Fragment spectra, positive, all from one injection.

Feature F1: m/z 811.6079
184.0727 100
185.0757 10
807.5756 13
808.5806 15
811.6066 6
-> A weak lead: PC 38:4, C46H84NO8P, [M+H]+. What was isolated is the M+1 isotope of that ion. Eluted at 682 s.

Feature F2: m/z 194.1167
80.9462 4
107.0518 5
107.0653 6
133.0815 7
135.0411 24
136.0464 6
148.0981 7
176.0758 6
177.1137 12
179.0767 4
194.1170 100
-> Tentative composition C11H16NO2+. Eluted at 684 s.

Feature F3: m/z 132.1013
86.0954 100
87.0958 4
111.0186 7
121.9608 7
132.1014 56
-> Tentatively Leucine, CC(C)CC(N)C(=O)O or a related isomer (C6H13NO2, [M+H]+). A better scan would help confirm this. Eluted at 674 s.
Structure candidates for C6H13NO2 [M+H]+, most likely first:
  Leucine, CC(C)CC(N)C(=O)O 0.66
  Isoleucine, CCC(C)C(N)C(=O)O 0.04
  not listed 0.30
Peaks:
  86.0954: C5H12N+ (CH2O2 lost)
  132.1014: precursor

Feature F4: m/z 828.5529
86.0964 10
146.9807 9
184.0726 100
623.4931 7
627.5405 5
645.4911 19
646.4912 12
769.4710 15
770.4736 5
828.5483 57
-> Tentative composition C46H80NNaO8P+. Eluted at 681 s.
Peaks:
  86.0964: C5H12N+
  146.9807: C2H5NaO4P+
  769.4710: C43H71NaO8P+ (C3H9N lost)
  828.5483: precursor

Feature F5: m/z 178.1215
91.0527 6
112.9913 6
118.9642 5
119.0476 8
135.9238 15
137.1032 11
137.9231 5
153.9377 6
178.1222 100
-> The ion is C11H16NO+. A better scan would help confirm this. Eluted at 679 s.

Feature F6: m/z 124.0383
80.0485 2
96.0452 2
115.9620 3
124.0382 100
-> Ion C6H6NO2+, likely [M+H]+ of C6H5NO2; structure open. A better scan would help confirm this. Eluted at 679 s.
Structure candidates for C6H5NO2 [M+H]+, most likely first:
  nicotinic acid, O=C(O)c1cccnc1 0.34
  Isonicotinic acid, O=C(O)c1ccncc1 0.16
  not listed 0.50
Peaks:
  80.0485: C5H6N+ (CO2 lost)
  96.0452: C5H6NO+ (CO lost)
  124.0382: precursor

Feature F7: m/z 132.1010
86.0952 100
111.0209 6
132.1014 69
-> Ion C6H14NO2+, likely [M+H]+ of C6H13NO2; structure open. Likely class: Carboxylic acids and derivatives. A better scan would help confirm this. Eluted at 675 s.
Structure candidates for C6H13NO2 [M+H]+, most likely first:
  Leucine, CC(C)CC(N)C(=O)O 0.41
  Isoleucine, CCC(C)C(N)C(=O)O 0.08
  not listed 0.51
Peaks:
  86.0952: C5H12N+ (CH2O2 lost)
  132.1014: precursor

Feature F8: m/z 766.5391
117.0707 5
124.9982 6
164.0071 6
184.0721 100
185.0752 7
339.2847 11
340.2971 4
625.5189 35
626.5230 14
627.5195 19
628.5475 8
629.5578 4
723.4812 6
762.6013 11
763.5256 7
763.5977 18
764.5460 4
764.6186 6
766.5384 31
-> The ion is C43H77NO8P+. A better scan would help confirm this. Eluted at 667 s.
Peaks:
  124.9982: C2H6O4P+
  184.0721: C5H15NO4P+
  340.2971: C24H38N+
  625.5189: C41H69O4+
  766.5384: precursor

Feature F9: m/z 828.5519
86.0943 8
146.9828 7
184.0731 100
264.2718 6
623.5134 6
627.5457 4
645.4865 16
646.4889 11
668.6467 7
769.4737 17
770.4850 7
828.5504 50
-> Tentative composition C46H80NNaO8P+. Likely class: Glycerophospholipids. Eluted at 680 s.
Peaks:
  146.9828: C4H4O4P+
  769.4737: C43H71NaO8P+ (C3H9N lost)
  828.5504: precursor

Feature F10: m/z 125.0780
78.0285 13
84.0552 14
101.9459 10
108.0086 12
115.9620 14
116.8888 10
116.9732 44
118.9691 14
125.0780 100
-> Reads as inorganic or metal-containing ion. A better scan would help confirm this. Eluted at 672 s.

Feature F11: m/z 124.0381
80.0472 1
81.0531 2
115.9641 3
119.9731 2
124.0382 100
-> Tentative composition C6H6NO2+. A better scan would help confirm this. Eluted at 678 s.

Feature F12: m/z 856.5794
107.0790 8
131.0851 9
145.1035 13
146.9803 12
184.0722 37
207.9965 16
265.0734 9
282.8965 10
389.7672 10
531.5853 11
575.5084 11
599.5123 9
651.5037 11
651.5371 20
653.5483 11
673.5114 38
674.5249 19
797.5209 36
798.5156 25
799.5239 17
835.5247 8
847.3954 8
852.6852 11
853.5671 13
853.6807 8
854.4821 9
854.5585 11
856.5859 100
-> Tentative composition C50H83NO8P+. A better scan would help confirm this. Eluted at 674 s.
Peaks:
  131.0851: C10H11+
  184.0722: C5H15NO4P+
  265.0734: C16H11NO3+•
  531.5853: C38H75+
  798.5156: C47H75O8P+•
  799.5239: C47H76O8P+ (C3H7N lost)
  856.5859: precursor

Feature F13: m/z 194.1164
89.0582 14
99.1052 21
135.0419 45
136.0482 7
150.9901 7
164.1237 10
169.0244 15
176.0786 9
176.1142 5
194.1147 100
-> Losses from the precursor: C3H9N to 135.0419. Eluted at 680 s.

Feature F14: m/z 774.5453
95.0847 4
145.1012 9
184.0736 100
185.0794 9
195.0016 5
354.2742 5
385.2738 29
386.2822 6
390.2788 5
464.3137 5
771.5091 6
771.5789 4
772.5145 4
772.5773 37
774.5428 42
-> Tentative composition C45H77NO7P+. Eluted at 684 s.
Peaks:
  95.0847: C7H11+
  145.1012: C11H13+
  184.0736: C5H15NO4P+
  354.2742: C17H41NO4P+
  385.2738: C25H37O3+
  390.2788: C27H36NO+
  774.5428: precursor

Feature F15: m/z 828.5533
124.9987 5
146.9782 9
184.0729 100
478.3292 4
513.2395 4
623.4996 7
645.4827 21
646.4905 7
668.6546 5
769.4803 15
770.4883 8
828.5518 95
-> Tentative composition C46H80NNaO8P+. Eluted at 681 s.
Peaks:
  513.2395: C27H39NaO6P+
  769.4803: C43H71NaO8P+ (C3H9N lost)
  828.5518: precursor

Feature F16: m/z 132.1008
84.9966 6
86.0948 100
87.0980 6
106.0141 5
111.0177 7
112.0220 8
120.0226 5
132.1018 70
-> The ion is C6H14NO2+. A better scan would help confirm this. Eluted at 673 s.

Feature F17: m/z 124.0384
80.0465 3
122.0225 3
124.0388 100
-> The ion is C6H6NO2+. A better scan would help confirm this. Eluted at 677 s.

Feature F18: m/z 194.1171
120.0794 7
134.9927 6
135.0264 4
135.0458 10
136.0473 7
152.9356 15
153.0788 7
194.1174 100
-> Tentative composition C11H16NO2+. Eluted at 677 s.

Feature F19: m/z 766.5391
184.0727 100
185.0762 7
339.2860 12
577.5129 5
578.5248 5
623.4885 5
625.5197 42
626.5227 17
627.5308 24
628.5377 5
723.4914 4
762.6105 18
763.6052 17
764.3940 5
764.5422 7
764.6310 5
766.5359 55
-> The ion is C43H77NO8P+. A better scan would help confirm this. Eluted at 666 s.
Peaks:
  184.0727: C5H15NO4P+
  339.2860: C21H39O3+
  625.5197: C41H69O4+
  627.5308: C41H71O4+
  723.4914: C41H72O8P+ (C2H5N lost)
  766.5359: precursor

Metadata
MS platform: maXis
Run type: blank
Title: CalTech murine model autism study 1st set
